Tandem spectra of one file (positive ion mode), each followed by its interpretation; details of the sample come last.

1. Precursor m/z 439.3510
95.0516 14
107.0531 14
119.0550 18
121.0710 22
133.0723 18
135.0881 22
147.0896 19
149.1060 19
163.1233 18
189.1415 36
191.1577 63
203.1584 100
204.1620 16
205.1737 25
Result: By mass alone: 163.1233 C10H15N2+. Formula: undetermined. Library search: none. tR 355 s.

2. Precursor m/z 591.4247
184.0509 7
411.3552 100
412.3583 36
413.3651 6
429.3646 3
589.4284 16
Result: Ion formula probably C35H59O7+. This scan alone may not settle the call. Some main peaks are unassigned, so the spectrum may be mixed. tR 360 s.

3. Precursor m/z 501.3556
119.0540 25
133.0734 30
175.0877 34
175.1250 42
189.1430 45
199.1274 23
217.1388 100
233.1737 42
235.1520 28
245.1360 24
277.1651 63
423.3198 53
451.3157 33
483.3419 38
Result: Formula: undetermined. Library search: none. tR 361 s.

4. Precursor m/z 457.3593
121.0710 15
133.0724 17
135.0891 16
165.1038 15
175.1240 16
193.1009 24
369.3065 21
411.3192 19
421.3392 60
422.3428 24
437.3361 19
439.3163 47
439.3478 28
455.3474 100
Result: Mass differences fit H2O to 439.3478. Formula: undetermined. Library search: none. tR 363 s.

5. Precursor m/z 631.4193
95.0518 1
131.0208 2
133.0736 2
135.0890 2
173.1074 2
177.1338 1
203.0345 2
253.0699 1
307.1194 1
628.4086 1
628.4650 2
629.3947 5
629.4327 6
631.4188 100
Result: Ion formula probably C35H60NaO8+. This scan alone may not settle the call. tR 368 s.

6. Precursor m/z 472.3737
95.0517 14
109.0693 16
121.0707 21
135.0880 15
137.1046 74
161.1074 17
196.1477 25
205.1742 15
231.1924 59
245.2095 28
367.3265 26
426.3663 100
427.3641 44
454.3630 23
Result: Mass differences fit H2O to 454.3630, CH2O2 to 426.3663. By mass alone: 161.1074 C10H13N2+. Formula: undetermined. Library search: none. tR 374 s.

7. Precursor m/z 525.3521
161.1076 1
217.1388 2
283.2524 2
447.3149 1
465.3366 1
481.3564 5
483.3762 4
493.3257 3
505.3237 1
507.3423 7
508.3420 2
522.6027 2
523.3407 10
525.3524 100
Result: Mass differences fit CH4O to 493.3257. Ion formula probably C26H50N2NaO7+. tR 383 s.

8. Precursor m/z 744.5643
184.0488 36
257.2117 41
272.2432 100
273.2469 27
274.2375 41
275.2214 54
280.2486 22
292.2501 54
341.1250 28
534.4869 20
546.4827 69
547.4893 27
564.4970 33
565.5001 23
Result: Ion formula probably C41H78NO10+. tR 384 s.

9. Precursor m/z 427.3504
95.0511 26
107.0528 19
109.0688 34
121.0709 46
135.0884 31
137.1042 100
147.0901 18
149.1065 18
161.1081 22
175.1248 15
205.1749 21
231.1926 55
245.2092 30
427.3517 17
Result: Formula: undetermined. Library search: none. tR 386 s.

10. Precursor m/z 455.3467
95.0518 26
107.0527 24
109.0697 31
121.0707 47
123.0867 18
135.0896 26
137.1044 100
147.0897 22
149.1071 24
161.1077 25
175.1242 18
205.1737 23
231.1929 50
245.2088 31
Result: By mass alone: 161.1077 C10H13N2+, 149.1071 C9H13N2+. Formula: undetermined. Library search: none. tR 388 s.

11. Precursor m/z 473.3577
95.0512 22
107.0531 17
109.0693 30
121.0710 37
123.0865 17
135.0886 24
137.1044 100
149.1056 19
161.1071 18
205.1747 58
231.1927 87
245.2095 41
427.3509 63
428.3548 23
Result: Mass differences fit CH2O2 to 427.3509. By mass alone: 161.1071 C10H13N2+. Formula: undetermined. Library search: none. tR 388 s.

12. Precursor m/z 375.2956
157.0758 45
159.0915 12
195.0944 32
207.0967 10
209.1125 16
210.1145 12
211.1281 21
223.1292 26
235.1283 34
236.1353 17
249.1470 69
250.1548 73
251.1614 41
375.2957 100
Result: By mass alone: 159.0915 C10H11N2+, 157.0758 C10H9N2+. Formula: undetermined. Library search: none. tR 388 s.

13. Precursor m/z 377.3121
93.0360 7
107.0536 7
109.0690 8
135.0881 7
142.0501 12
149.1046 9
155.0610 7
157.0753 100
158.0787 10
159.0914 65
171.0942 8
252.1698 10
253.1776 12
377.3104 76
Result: By mass alone: 159.0914 C10H11N2+, 142.0501 C6H8NO3+. Formula: undetermined. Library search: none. tR 393 s.

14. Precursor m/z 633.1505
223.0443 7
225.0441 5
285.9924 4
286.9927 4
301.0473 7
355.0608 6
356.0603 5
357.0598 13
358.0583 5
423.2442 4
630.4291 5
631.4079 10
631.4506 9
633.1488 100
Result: Formula: undetermined. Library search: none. tR 397 s.

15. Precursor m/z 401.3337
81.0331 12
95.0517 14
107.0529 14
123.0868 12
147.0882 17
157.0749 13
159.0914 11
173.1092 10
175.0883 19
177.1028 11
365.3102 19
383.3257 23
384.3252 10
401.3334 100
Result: By mass alone: 159.0914 C10H11N2+, 81.0331 C5H5O+. Formula: undetermined. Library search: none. tR 398 s.

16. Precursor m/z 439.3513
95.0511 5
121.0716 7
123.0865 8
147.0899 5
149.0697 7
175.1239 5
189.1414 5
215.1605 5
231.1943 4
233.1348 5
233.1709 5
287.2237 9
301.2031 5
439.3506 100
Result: Formula: undetermined. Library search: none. tR 402 s.

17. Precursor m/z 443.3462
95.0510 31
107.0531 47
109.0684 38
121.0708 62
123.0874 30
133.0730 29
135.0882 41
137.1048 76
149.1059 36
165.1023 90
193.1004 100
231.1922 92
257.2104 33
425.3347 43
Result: Mass differences fit H2O to 425.3347. By mass alone: 165.1023 C9H13N2O+. Formula: undetermined. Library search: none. tR 405 s.

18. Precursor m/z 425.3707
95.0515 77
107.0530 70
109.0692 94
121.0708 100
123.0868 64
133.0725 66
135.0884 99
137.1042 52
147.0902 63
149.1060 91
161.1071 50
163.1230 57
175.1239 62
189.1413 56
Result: By mass alone: 163.1230 C10H15N2+, 161.1071 C10H13N2+. Formula: undetermined. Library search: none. tR 406 s.

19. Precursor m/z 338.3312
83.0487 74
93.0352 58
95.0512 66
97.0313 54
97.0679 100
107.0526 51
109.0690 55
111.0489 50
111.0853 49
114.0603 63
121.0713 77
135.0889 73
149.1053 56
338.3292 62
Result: By mass alone: 83.0487 C5H7O+. Formula: undetermined. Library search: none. tR 410 s.

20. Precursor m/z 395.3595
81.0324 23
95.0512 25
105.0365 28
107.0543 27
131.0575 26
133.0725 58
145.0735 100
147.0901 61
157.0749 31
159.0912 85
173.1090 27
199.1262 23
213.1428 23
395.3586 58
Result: By mass alone: 159.0912 C10H11N2+. Formula: undetermined. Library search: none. tR 414 s.

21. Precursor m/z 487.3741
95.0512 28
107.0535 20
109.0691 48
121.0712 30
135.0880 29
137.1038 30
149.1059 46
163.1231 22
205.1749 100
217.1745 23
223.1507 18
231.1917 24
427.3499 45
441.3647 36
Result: By mass alone: 163.1231 C10H15N2+. Formula: undetermined. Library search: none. tR 419 s.

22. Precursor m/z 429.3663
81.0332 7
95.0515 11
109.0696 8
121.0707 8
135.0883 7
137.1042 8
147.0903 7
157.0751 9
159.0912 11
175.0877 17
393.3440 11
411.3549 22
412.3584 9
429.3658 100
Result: Mass differences fit H2O to 411.3549, 2 H2O to 393.3440. By mass alone: 81.0332 C5H5O+. Formula: undetermined. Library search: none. tR 420 s.

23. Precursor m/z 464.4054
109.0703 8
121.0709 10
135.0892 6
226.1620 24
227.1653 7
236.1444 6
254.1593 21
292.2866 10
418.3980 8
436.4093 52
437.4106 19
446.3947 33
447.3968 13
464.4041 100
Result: Mass differences fit H2O to 446.3947, CO to 436.4093, CH2O2 to 418.3980. Formula: undetermined. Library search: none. tR 430 s.

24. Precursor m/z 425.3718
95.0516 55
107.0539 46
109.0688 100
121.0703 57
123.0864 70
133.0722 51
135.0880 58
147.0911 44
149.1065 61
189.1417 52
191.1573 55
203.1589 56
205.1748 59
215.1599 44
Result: Formula: undetermined. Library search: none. tR 440 s.

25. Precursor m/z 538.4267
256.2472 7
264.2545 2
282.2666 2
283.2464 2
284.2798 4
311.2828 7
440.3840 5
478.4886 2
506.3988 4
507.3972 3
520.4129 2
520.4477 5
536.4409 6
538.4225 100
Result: Mass differences fit CH4O to 506.3988. Ion formula probably C35H56NO3+. tR 463 s.

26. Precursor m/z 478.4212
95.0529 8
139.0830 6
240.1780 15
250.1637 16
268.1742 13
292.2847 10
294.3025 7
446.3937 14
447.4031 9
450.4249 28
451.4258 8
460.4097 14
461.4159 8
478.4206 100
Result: Mass differences fit H2O to 460.4097, CO to 450.4249, CH4O to 446.3937. Formula: undetermined. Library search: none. tR 472 s.

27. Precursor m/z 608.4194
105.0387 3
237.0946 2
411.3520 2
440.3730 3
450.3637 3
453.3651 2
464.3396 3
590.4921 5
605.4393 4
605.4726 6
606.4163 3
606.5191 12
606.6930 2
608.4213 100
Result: Ion formula probably C36H60NNaO3P+. Another ion of the same compound would help confirm this. tR 476 s.

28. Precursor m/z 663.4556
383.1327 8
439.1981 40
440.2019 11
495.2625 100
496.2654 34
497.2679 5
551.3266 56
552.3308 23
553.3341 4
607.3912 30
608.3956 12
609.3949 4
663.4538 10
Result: Mass differences fit C4H8 to 607.3912. The ion is C42H64O4P+. This scan alone may not settle the call. tR 503 s.

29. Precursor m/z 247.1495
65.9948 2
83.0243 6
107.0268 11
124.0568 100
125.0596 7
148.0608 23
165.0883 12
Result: Formula: undetermined. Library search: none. tR 513 s.

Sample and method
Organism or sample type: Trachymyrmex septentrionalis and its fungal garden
Mass spectrometer: impact HD
Study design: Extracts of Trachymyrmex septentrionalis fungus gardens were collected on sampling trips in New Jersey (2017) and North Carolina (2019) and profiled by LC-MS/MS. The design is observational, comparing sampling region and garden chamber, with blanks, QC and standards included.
Material: fungus garden
Latitude and longitude as deposited: 39.87 N, 74.53 W
Extract: dichloromethane:methanol 2:1
Data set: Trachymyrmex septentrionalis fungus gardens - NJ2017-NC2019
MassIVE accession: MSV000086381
